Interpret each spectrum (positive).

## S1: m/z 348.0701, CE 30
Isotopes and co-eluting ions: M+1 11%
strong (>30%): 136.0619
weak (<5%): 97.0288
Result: Likely adenosine 5'-monophosphate, Nc1ncnc2c1ncn2C1OC(COP(=O)(O)O)C(O)C1O or a close isomer (C10H14N5O7P, [M+H]+). Observed at 11.8 min.
Peak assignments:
  m/z 97.0288 C5H5O2+
  m/z 136.0619 C5H6N5+
Structure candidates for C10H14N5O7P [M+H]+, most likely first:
  adenosine 5'-monophosphate, Nc1ncnc2c1ncn2C1OC(COP(=O)(O)O)C(O)C1O (0.44)
  2'-Adenylic acid, Nc1ncnc2c1ncn2C1OC(CO)C(O)C1OP(=O)(O)O (0.06)
  3'-AMP, Nc1ncnc2c1ncn2C1OC(CO)C(OP(=O)(O)O)C1O (0.05)
  Alpha-adenosine monophosphate, Nc1ncnc2ncn(C3OC(COP(=O)(O)O)C(O)C3O)c12 (0.03)
  not listed (0.42)

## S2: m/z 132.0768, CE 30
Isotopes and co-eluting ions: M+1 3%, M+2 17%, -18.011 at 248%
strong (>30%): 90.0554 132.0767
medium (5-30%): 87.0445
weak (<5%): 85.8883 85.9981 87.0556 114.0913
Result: Tentatively Creatine, CN(CC(=O)O)C(=N)N or a related isomer (C4H9N3O2, [M+H]+). Likely class: Carboxylic acids and derivatives. Observed at 11.8 min.
Peak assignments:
  m/z 87.0556 C3H7N2O+ (CH3NO lost)
  m/z 90.0554 C3H8NO2+ (CH2N2 lost)
  m/z 132.0767 C4H10N3O2+ (precursor)
Structure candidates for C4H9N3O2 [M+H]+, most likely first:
  Creatine, CN(CC(=O)O)C(=N)N (0.41)
  not listed (0.59)

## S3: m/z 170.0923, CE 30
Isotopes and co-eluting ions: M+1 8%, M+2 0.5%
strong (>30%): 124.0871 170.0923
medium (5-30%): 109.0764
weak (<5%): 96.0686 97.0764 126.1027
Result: Tentatively 1-Methyl-L-histidine, Cn1cnc(CC(N)C(=O)O)c1 (C7H11N3O2, [M+H]+). Likely class: Carboxylic acids and derivatives. Observed at 11.9 min.
Peak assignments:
  m/z 109.0764 C6H9N2+ (CH3NO2 lost)
  m/z 124.0871 C6H10N3+ (CH2O2 lost)
  m/z 170.0923 C7H12N3O2+ (precursor)
Structure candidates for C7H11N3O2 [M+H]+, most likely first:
  1-Methyl-L-histidine, Cn1cnc(CC(N)C(=O)O)c1 (0.60)
  3-methylhistidine, Cn1cncc1CC(N)C(=O)O (0.04)
  not listed (0.36)

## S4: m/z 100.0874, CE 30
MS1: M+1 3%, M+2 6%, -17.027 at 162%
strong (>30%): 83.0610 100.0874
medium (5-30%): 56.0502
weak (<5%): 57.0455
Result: Ion C4H10N3+, likely [M+H]+ of C4H9N3; structure open. Observed at 11.9 min.
Peak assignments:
  m/z 56.0502 C3H6N+ (CH4N2 lost)
  m/z 57.0455 C2H5N2+ (C2H5N lost)
  m/z 83.0610 C4H7N2+ (NH3 lost)
  m/z 100.0874 C4H10N3+ (precursor)

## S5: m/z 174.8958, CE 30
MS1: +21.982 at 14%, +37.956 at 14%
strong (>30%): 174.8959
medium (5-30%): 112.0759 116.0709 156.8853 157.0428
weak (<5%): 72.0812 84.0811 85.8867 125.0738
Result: Neutral losses: H2O to 156.8853. No formula scored well. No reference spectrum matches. Observed at 11.9 min.

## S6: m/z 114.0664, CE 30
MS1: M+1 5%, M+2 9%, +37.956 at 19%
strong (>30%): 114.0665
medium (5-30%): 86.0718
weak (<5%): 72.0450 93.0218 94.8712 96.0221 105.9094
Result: Tentatively Creatinine, CN1CC(=O)NC1=N (C4H7N3O, [M+H]+). This scan alone may not settle the call. Observed at 11.9 min.
Peak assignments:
  m/z 72.0450 C3H6NO+ (CH2N2 lost)
  m/z 86.0718 C3H8N3+ (CO lost)
  m/z 114.0665 C4H8N3O+ (precursor)
Structure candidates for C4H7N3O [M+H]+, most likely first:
  Creatinine, CN1CC(=O)NC1=N (0.64)
  not listed (0.36)

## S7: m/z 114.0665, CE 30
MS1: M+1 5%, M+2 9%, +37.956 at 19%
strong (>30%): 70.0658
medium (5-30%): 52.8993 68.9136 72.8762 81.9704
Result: Tentative composition C4H8N3O+. Observed at 11.9 min.

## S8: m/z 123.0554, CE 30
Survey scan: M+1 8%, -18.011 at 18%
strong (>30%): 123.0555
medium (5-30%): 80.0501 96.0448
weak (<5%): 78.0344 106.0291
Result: Tentatively Nicotinamide, NC(=O)c1cccnc1 (C6H6N2O, [M+H]+). Likely class: Pyridines and derivatives. Observed at 11.9 min.
Peak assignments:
  m/z 78.0344 C5H4N+ (CH3NO lost)
  m/z 80.0501 C5H6N+ (HNCO lost)
  m/z 96.0448 C5H6NO+ (HCN lost)
  m/z 106.0291 C6H4NO+ (NH3 lost)
  m/z 123.0555 C6H7N2O+ (precursor)
Structure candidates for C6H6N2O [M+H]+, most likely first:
  Nicotinamide, NC(=O)c1cccnc1 (0.65)
  not listed (0.35)

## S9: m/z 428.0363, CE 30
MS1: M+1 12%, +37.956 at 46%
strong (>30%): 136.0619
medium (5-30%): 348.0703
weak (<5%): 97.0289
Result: Tentatively Adenosine 5'-diphosphate, Nc1ncnc2c1ncn2C1OC(COP(=O)(O)OP(=O)(O)O)C(O)C1O (C10H15N5O10P2, [M+H]+). Likely class: Purine nucleotides. Observed at 11.9 min.
Peak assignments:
  m/z 136.0619 C5H6N5+
  m/z 348.0703 C10H15N5O7P+ (HPO3 lost)
Structure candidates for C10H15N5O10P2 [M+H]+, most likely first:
  Adenosine 5'-diphosphate, Nc1ncnc2c1ncn2C1OC(COP(=O)(O)OP(=O)(O)O)C(O)C1O (0.69)
  Adenosine 3',5'-diphosphate, Nc1ncnc2c1ncn2C1OC(COP(=O)(O)O)C(OP(=O)(O)O)C1O (0.05)
  not listed (0.26)

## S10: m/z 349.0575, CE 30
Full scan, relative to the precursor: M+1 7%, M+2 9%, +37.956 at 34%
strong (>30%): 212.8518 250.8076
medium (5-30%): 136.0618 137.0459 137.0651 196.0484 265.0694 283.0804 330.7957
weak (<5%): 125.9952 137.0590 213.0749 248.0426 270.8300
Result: Tentative composition C9H18KN4O6S+. Another ion of the same compound would help confirm this. Much of the strong signal is not assigned to this ion. Observed at 11.9 min.

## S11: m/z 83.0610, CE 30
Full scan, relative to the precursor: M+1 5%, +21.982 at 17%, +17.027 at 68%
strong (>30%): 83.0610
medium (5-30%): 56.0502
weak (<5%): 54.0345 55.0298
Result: Tentative composition C4H7N2+. Likely class: Azoles. Observed at 11.9 min.
Peak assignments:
  m/z 54.0345 C3H4N+ (CH3N lost)
  m/z 55.0298 C2H3N2+ (C2H4 lost)
  m/z 56.0502 C3H6N+ (HCN lost)
  m/z 83.0610 C4H7N2+ (precursor)
Structure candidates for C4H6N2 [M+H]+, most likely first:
  Fomepizole, Cc1cn[nH]c1 (0.32)
  4-methylimidazole, Cc1cnc[nH]1 (0.12)
  1-Methylimidazole, Cn1ccnc1 (0.04)
  2-Methylimidazole, Cc1ncc[nH]1 (0.04)
  not listed (0.48)

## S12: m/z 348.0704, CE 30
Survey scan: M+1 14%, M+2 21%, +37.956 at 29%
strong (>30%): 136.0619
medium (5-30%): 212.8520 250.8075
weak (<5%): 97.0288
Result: Likely adenosine 5'-monophosphate, Nc1ncnc2c1ncn2C1OC(COP(=O)(O)O)C(O)C1O (C10H14N5O7P, [M+H]+). Likely class: Purine nucleotides. Observed at 11.9 min.
Peak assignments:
  m/z 97.0288 C5H5O2+
  m/z 136.0619 C5H6N5+ protonated adenine
Structure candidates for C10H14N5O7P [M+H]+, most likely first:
  adenosine 5'-monophosphate, Nc1ncnc2c1ncn2C1OC(COP(=O)(O)O)C(O)C1O (0.82)
  not listed (0.18)

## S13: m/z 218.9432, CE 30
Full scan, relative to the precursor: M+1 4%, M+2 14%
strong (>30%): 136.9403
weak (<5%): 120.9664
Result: Likely salt cluster ion: C2H6O6PNaK+. Observed at 11.9 min.

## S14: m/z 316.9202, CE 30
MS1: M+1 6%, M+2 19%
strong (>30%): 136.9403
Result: Likely inorganic or metal-containing ion. Observed at 11.9 min.

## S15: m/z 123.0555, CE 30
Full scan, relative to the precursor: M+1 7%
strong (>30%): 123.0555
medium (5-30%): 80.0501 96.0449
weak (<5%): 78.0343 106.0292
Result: Tentatively Nicotinamide, NC(=O)c1cccnc1 (C6H6N2O, [M+H]+). Likely class: Pyridines and derivatives. Observed at 11.9 min.
Peak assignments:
  m/z 78.0343 C5H4N+ (CH3NO lost)
  m/z 80.0501 C5H6N+ (HNCO lost)
  m/z 96.0449 C5H6NO+ (HCN lost)
  m/z 106.0292 C6H4NO+ (NH3 lost)
  m/z 123.0555 C6H7N2O+ (precursor)
Structure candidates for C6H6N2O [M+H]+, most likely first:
  Nicotinamide, NC(=O)c1cccnc1 (0.65)
  not listed (0.35)

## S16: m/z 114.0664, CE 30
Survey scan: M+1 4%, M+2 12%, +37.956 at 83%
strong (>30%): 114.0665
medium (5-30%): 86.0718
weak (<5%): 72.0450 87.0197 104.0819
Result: Likely Creatinine, CN1CC(=O)NC1=N or a close isomer (C4H7N3O, [M+H]+). Observed at 12.0 min.
Peak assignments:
  m/z 72.0450 C3H6NO+ (CH2N2 lost)
  m/z 86.0718 C3H8N3+ (CO lost)
  m/z 114.0665 C4H8N3O+ (precursor)
Structure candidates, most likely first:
  Creatinine, CN1CC(=O)NC1=N as [M+H]+ (0.36)
  Creatine, CN(CC(=O)O)C(=N)N as [M+H-H2O]+ (0.05)
  not listed (0.59)

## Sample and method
Sample origin: Mus musculus
Acquired on: Thermo Q Exactive HF-X Orbitrap
Genotype: wild type
Method: HILIC positive mode
Extract: acetonitrile/methanol/water 4/4/2
Material: Liver
Treatment: fed (control)
Run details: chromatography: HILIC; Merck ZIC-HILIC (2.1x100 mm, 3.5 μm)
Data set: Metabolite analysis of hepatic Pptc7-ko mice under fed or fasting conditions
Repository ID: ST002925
